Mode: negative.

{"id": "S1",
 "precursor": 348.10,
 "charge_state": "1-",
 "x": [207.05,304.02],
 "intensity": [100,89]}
Tentatively Ampicillin, CC1(C)SC2C(NC(=O)C(N)c3ccccc3)C(=O)N2C1C(=O)O or a related isomer (C16H19N3O4S, [M-H]-). This scan alone may not settle the call. Estimated probability 0.56. Elutes at 15.8 min. Collision energy 35.
Candidates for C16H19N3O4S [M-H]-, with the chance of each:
- Ampicillin, CC1(C)SC2C(NC(=O)C(N)c3ccccc3)C(=O)N2C1C(=O)O (0.56)
- CC1(C)SC2CN(NC(=O)Cc3ccccc3)C(=O)N2C1C(=O)O (0.03)
- CC1(C(=O)O)CSC2C(NC(=O)C(N)c3ccccc3)C(=O)N2C1 (0.03)
- not listed (0.38)

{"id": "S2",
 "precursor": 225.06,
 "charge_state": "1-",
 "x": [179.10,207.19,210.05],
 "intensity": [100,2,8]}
Best ion formula, uncertain: C7H13O8-. This scan alone may not settle the call. Elutes at 15.9 min. Collision energy 35.

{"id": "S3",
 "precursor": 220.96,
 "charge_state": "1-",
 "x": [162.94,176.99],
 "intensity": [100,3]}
[M-H]- of C8H6Cl2O3; best candidate, uncertain: 2,4-Dichlorophenoxyacetic acid, O=C(O)COc1ccc(Cl)cc1Cl. Likely class: Benzene and substituted derivatives. What was isolated is the M+2 isotope of that ion. Estimated probability 0.62. Elutes at 16.0 min. Collision energy 35.

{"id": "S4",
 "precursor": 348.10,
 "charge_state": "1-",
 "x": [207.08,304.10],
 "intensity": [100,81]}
Tentatively Ampicillin, CC1(C)SC2C(NC(=O)C(N)c3ccccc3)C(=O)N2C1C(=O)O or a related isomer (C16H19N3O4S, [M-H]-). This scan alone may not settle the call. Estimated probability 0.56. Elutes at 16.5 min. Collision energy 35.
Candidates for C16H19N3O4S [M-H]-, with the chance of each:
- Ampicillin, CC1(C)SC2C(NC(=O)C(N)c3ccccc3)C(=O)N2C1C(=O)O (0.56)
- CC1(C)SC2CN(NC(=O)Cc3ccccc3)C(=O)N2C1C(=O)O (0.06)
- Penicillin T, CC1(C)SC2C(NC(=O)Cc3ccc(N)cc3)C(=O)N2C1C(=O)O (0.06)
- cephradine, CC1=C(C(=O)O)N2C(=O)C(NC(=O)C(N)C3=CCC=CC3)C2SC1 (0.04)
- not listed (0.28)

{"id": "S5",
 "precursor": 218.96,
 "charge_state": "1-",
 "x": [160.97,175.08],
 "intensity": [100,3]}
Best ion formula, uncertain: C8H5Cl2O3-. Elutes at 16.5 min. Collision energy 35.

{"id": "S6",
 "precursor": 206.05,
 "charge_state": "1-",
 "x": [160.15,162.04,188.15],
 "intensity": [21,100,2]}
Best ion formula, uncertain: C10H8NO4-. This scan alone may not settle the call. Elutes at 16.5 min. Collision energy 35.

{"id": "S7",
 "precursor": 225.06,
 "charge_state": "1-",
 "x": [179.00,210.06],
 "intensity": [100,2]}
Best ion formula, uncertain: C7H13O8-. This scan alone may not settle the call. Elutes at 16.5 min. Collision energy 35.

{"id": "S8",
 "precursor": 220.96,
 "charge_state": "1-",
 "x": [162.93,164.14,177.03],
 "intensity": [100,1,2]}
Composition C8H5Cl2O3-; not identified further. What was isolated is the M+2 isotope of that ion. Elutes at 16.9 min. Collision energy 35.

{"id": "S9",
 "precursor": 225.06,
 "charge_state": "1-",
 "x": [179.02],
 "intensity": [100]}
Best ion formula, uncertain: C7H13O8-. This scan alone may not settle the call. Elutes at 17.3 min. Collision energy 35.

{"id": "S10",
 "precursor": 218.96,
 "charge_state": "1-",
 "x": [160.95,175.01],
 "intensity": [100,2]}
Best ion formula, uncertain: C8H5Cl2O3-. This scan alone may not settle the call. Elutes at 17.3 min. Collision energy 35.

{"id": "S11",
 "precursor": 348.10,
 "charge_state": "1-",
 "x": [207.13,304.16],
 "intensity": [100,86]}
Best ion formula, uncertain: C16H18N3O4S-. This scan alone may not settle the call. Elutes at 17.4 min. Collision energy 35.

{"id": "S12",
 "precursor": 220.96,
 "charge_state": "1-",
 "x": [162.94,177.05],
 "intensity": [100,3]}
Best ion formula, uncertain: C8H5Cl2O3-. What was isolated is the M+2 isotope of that ion. Elutes at 17.9 min. Collision energy 35.

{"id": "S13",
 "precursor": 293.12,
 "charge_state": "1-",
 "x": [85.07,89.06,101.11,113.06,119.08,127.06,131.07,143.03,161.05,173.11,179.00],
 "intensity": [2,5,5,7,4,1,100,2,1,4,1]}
Composition C12H21O8-; not identified further. This scan alone may not settle the call. Estimated probability 0.95. Elutes at 18.0 min. Collision energy 35.

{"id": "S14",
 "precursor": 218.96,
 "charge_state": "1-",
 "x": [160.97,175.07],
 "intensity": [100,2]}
Composition C8H5Cl2O3-; not identified further. This scan alone may not settle the call. Elutes at 18.0 min. Collision energy 35.

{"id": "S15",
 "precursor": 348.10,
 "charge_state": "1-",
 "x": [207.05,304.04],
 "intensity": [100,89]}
Tentatively Ampicillin, CC1(C)SC2C(NC(=O)C(N)c3ccccc3)C(=O)N2C1C(=O)O or a related isomer (C16H19N3O4S, [M-H]-). This scan alone may not settle the call. Estimated probability 0.54. Elutes at 18.0 min. Collision energy 35.
Candidates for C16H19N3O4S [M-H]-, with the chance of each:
- Ampicillin, CC1(C)SC2C(NC(=O)C(N)c3ccccc3)C(=O)N2C1C(=O)O (0.54)
- Penicillin T, CC1(C)SC2C(NC(=O)Cc3ccc(N)cc3)C(=O)N2C1C(=O)O (0.04)
- not listed (0.42)

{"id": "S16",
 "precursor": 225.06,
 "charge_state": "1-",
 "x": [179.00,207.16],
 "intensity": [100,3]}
Best ion formula, uncertain: C7H13O8-. This scan alone may not settle the call. Elutes at 18.1 min. Collision energy 35.

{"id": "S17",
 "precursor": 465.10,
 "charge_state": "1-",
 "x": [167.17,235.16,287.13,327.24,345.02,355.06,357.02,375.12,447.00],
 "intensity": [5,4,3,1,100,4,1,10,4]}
[M-H]- of C21H22O12; best candidate, uncertain: O=C1c2c(cc(O)c(C3OC(CO)C(O)C(O)C3O)c2O)OC(c2ccc(O)c(O)c2)C1O. This scan alone may not settle the call. Estimated probability 0.57. Elutes at 18.4 min. Collision energy 35.
Candidates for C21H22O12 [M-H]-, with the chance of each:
- O=C1c2c(cc(O)c(C3OC(CO)C(O)C(O)C3O)c2O)OC(c2ccc(O)c(O)c2)C1O (0.57)
- not listed (0.43)

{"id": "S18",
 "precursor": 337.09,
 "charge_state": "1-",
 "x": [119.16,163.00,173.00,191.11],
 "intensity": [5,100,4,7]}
Tentatively O=C(C=Cc1ccc(O)cc1)OC1CC(O)(C(=O)O)CC(O)C1O or a related isomer (C16H18O8, [M-H]-). This scan alone may not settle the call. Estimated probability 0.59. Elutes at 18.4 min. Collision energy 35.
Candidates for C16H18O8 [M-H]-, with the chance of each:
- O=C(C=Cc1ccc(O)cc1)OC1CC(O)(C(=O)O)CC(O)C1O (0.29)
- not listed (0.71)

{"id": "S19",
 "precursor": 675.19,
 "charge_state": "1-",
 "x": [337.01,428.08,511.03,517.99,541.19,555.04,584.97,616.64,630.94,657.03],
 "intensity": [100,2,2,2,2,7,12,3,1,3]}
Tentatively O=C(C=Cc1ccc(O)cc1)OC1CC(O)(C(=O)O)CC(O)C1O or a related isomer (C16H18O8, [2M-H]-). Another ion of the same compound would help confirm this. Estimated probability 0.59. Elutes at 18.5 min. Collision energy 35.

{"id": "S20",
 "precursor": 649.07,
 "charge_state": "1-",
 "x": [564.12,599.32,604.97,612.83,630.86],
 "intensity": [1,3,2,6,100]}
Likely inorganic or metal-containing ion. Estimated probability 0.65. Elutes at 18.5 min. Collision energy 35.

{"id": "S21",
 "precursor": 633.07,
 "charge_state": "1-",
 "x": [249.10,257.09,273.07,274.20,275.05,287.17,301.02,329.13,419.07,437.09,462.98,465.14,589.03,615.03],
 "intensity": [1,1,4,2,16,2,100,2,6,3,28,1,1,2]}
[M-H]- of C27H22O18; probably Corilagin, O=C(OC1OC2COC(=O)c3cc(O)c(O)c(O)c3-c3c(cc(O)c(O)c3O)C(=O)OC(C2O)C1O)c1cc(O)c(O)c(O)c1 or a near isomer. This scan alone may not settle the call. Estimated probability 0.89. Elutes at 18.7 min. Collision energy 35.
Candidates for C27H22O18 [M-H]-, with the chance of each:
- Corilagin, O=C(OC1OC2COC(=O)c3cc(O)c(O)c(O)c3-c3c(cc(O)c(O)c3O)C(=O)OC(C2O)C1O)c1cc(O)c(O)c(O)c1 (0.36)
- Strictinin, O=C(OC1OC2COC(=O)c3cc(O)c(O)c(O)c3-c3c(cc(O)c(O)c3O)C(=O)OC2C(O)C1O)c1cc(O)c(O)c(O)c1 (0.05)
- not listed (0.59)

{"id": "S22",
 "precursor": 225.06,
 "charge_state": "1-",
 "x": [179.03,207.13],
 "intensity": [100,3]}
Best ion formula, uncertain: C7H13O8-. Elutes at 18.9 min. Collision energy 35.

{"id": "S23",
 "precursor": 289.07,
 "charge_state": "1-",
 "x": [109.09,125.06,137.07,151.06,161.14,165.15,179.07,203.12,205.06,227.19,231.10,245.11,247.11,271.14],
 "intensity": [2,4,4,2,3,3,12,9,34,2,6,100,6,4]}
Best ion formula, uncertain: C15H13O6-. This scan alone may not settle the call. Elutes at 19.0 min. Collision energy 35.

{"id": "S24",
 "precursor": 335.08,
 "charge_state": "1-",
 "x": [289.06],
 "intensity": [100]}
Best ion formula, uncertain: C16H15O8-. Another ion of the same compound would help confirm this. Elutes at 19.1 min. Collision energy 35.

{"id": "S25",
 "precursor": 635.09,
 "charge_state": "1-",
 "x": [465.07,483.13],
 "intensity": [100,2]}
Best ion formula, uncertain: C27H23O18-. Estimated probability 0.60. Elutes at 19.2 min. Collision energy 35.

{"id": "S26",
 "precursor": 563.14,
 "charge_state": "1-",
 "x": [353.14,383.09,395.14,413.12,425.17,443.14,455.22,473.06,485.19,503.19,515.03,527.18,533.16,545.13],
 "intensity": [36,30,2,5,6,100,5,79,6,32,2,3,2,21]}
Composition C26H27O14-; not identified further. This scan alone may not settle the call. Elutes at 19.9 min. Collision energy 35.

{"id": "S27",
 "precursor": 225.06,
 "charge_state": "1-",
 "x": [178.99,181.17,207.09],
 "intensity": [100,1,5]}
Best ion formula, uncertain: C7H13O8-. This scan alone may not settle the call. Elutes at 20.2 min. Collision energy 35.

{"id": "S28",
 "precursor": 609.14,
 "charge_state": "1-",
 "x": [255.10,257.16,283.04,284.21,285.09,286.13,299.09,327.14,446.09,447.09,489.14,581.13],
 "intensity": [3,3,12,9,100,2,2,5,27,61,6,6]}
Best ion formula, uncertain: C27H29O16-. This scan alone may not settle the call. Estimated probability 0.72. Elutes at 20.3 min. Collision energy 35.

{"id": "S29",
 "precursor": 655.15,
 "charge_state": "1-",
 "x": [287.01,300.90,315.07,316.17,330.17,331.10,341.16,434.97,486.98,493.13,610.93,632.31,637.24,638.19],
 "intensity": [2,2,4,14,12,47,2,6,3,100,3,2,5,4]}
Best ion formula, uncertain: C28H31O18-. Another ion of the same compound would help confirm this. Estimated probability 0.72. Elutes at 20.3 min. Collision energy 35.

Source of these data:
Listed for the study as a whole: Jatropha curcas, blank sample
MS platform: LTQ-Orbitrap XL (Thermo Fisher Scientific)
Run details: dev stage: stage 1 (female flower-buds); isolate: KDRI2022_SE15_JC0001; organism: Jatropha curcas; tissue: fruit
Data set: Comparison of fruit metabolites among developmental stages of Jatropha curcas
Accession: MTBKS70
